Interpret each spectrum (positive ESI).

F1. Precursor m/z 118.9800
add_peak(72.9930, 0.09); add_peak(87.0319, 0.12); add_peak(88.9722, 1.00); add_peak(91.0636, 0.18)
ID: Reads as inorganic or metal-containing ion. RT = 13.7 min

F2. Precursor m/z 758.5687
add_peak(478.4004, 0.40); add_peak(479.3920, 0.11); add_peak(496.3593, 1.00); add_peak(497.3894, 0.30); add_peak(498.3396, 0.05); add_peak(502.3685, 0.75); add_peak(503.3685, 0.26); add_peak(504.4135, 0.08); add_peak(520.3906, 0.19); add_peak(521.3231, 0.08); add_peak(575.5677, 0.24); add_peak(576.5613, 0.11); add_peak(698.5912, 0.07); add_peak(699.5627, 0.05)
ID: Best ion formula, uncertain: C42H81NO8P+. This scan alone may not settle the call. RT = 13.7 min.
Peak formulas, by exact mass: 521.3231 C26H50O8P+; 504.4135 C28H59NO4P+; 502.3685 C27H53NO5P+; 478.4004 C26H57NO4P+

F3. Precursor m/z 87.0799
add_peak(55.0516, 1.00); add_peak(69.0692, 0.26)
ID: C5H11O+; most likely C5H10O as [M+H]+. No structure assigned. Much of the strong signal is not assigned to this ion. RT = 13.7 min

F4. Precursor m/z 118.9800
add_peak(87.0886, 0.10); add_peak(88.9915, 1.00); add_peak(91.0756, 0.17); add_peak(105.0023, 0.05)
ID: Reads as inorganic or metal-containing ion. This scan alone may not settle the call. RT = 13.7 min

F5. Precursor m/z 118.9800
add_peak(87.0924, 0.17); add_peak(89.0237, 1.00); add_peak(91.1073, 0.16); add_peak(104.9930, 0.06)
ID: Reads as inorganic or metal-containing ion. This scan alone may not settle the call. RT = 13.7 min

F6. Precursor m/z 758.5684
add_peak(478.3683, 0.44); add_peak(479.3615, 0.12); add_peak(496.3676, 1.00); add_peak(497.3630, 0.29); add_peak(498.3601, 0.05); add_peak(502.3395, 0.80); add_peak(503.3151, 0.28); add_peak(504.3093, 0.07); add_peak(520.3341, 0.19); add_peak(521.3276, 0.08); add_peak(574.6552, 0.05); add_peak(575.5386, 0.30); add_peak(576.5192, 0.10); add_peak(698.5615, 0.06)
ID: Best ion formula, uncertain: C42H81NO8P+. This scan alone may not settle the call. RT = 13.7 min.
Peak formulas, by exact mass: 575.5386 C38H71O3+; 521.3276 C26H50O8P+; 504.3093 C25H47NO7P+; 503.3151 C26H48O7P+; 498.3601 C24H53NO7P+; 478.3683 C25H53NO5P+

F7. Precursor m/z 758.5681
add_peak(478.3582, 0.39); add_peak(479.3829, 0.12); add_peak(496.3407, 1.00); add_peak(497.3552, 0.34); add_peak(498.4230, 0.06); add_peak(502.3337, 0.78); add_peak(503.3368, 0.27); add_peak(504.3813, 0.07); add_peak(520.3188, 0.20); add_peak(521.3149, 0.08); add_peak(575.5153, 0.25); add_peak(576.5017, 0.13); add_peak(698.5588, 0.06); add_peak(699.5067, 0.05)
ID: Best ion formula, uncertain: C42H81NO8P+. This scan alone may not settle the call. RT = 13.7 min.
Peak formulas, by exact mass: 576.5017 C36H66NO4+; 504.3813 C27H55NO5P+; 497.3552 C25H54O7P+; 496.3407 C24H51NO7P+; 479.3829 C26H56O5P+

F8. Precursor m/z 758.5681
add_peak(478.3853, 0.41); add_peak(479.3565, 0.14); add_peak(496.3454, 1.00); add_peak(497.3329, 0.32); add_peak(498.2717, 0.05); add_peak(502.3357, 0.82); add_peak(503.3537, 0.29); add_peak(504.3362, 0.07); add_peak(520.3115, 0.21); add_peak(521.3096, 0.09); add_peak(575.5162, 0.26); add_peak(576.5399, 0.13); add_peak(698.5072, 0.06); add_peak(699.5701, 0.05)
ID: Best ion formula, uncertain: C42H81NO8P+. This scan alone may not settle the call. RT = 13.7 min

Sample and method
Species: Homo sapiens
Instrument: LTQ Orbitrap Velos (Thermo Scientific)
Preparation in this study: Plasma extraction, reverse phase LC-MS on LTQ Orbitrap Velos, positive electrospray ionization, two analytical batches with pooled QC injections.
Material: maternal plasma
Title: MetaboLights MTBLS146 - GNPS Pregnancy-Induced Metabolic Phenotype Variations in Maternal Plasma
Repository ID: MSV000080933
